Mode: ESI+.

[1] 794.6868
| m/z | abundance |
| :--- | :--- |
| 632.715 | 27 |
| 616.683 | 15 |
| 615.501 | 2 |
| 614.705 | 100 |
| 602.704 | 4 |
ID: Ion formula C48H92NO7+; adduct and structure open. This scan alone may not settle the call. Some main peaks are unassigned, so the spectrum may be mixed. RT = 24.4 min

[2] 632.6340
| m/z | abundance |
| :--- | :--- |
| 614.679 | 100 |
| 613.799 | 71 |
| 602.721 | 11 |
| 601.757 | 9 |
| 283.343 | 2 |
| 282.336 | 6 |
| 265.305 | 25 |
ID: Ion formula C42H82NO2+; adduct and structure open. This scan alone may not settle the call. Some main peaks are unassigned, so the spectrum may be mixed. RT = 24.5 min

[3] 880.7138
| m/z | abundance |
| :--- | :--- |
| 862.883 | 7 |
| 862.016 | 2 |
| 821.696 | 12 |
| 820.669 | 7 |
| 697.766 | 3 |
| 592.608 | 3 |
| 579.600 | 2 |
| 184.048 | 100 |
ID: Tentative composition C52H99NO7P+. This scan alone may not settle the call. RT = 24.4 min

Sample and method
Instrument: LTQ Velos ETD
Run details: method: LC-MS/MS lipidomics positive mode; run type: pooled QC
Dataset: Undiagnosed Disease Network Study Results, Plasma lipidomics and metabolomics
